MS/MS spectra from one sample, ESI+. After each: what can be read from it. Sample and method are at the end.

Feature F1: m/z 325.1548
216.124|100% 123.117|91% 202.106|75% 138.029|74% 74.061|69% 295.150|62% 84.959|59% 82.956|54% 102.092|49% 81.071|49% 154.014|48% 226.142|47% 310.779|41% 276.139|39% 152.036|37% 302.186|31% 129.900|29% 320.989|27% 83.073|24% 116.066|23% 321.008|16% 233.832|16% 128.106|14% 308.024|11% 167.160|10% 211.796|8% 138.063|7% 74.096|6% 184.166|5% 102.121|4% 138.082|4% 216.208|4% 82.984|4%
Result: Not annotated. Eluted at 649 s.

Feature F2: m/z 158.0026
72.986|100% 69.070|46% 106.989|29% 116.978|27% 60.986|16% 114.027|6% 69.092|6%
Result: Reads as inorganic or metal-containing ion. A better scan would help confirm this. Eluted at 649 s.

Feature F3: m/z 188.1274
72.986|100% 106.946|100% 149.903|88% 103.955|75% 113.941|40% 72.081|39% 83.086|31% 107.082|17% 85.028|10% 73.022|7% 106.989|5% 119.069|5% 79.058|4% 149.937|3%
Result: Composition C9H18NO3+; not identified further. A better scan would help confirm this. Much of the strong signal is not assigned to this ion. Eluted at 649 s.

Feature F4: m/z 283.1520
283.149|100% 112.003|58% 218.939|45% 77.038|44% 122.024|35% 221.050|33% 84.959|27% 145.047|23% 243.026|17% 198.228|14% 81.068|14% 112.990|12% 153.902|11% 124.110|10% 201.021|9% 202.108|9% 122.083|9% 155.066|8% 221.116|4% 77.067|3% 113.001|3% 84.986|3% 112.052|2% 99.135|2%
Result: No confident match or formula. Eluted at 651 s.

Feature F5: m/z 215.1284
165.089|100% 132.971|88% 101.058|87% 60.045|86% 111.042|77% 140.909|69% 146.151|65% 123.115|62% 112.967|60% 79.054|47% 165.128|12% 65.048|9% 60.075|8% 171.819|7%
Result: Not annotated. Eluted at 651 s.

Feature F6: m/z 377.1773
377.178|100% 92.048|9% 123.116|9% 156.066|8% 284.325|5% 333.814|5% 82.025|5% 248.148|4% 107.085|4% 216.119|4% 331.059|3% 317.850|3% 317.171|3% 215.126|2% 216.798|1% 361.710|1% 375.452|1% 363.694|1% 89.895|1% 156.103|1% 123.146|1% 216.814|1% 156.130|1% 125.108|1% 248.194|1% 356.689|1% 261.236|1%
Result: Mass differences fit C6H10O5 to 215.126. Eluted at 654 s.

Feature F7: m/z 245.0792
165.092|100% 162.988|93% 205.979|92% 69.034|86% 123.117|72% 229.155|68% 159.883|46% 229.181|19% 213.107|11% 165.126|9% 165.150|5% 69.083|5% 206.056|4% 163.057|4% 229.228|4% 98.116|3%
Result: Not annotated. Eluted at 654 s.

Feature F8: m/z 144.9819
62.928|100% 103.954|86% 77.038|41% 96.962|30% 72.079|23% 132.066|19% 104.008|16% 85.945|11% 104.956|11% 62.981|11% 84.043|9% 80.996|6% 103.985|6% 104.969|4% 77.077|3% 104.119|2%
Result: Reads as inorganic or metal-containing ion. Eluted at 654 s.

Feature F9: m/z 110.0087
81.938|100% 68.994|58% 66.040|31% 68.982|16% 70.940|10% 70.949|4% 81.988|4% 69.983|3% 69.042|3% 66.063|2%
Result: Reads as inorganic or metal-containing ion. A better scan would help confirm this. Eluted at 655 s.

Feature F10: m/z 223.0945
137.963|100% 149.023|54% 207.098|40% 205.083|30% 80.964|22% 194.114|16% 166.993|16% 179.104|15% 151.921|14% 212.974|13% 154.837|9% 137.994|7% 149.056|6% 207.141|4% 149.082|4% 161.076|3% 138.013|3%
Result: Mass differences fit H2O to 205.083, CO2 to 179.104. Eluted at 656 s.

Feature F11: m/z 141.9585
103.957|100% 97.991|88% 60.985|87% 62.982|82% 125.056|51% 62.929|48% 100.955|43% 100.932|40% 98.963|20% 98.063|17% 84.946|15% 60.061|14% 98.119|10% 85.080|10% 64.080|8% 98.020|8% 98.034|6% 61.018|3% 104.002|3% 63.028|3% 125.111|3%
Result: Reads as inorganic or metal-containing ion. A better scan would help confirm this. Eluted at 662 s.

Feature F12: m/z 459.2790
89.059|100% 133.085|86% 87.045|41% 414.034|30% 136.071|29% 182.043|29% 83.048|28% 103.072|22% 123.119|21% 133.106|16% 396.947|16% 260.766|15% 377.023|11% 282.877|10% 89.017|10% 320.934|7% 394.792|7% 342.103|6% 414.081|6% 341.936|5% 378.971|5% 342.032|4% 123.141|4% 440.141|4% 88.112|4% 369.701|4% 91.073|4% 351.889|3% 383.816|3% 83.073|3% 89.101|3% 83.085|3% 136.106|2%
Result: Likely decaethylene glycol, OCCOCCOCCOCCOCCOCCOCCOCCOCCOCCO (C20H42O11, [M+H]+). Eluted at 665 s.

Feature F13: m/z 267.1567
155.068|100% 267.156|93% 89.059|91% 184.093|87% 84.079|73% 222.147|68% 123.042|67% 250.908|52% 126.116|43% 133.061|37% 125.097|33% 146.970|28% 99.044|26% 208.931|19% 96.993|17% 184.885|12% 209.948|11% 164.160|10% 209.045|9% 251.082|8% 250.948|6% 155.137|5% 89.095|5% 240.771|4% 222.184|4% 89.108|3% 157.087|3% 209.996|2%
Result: Best ion formula, uncertain: C13H24NaO4+. Eluted at 665 s.

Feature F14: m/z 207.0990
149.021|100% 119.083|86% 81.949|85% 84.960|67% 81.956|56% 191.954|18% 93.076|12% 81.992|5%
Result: Best ion formula, uncertain: C10H16NaO3+. Much of the strong signal is not assigned to this ion. Eluted at 665 s.

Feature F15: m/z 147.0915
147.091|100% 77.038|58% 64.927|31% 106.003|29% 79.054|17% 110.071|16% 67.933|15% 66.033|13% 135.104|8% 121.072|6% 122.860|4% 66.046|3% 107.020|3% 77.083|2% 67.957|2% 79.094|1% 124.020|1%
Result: Ion C9H11N2+, likely [M+H]+ of C9H10N2; structure open. Eluted at 670 s.

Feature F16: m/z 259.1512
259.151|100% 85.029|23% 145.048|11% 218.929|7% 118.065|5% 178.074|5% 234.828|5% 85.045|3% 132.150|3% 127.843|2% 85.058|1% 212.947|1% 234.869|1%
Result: Unknown. Eluted at 670 s.

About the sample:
Source: Homo sapiens
Acquired on: 6540 Q-TOF LC/MS
This injection: time: 16 h; treatment: unstimulated control; material: MAIT cells (CD161+ TCR Va7.2+), intracellular extract
Dataset: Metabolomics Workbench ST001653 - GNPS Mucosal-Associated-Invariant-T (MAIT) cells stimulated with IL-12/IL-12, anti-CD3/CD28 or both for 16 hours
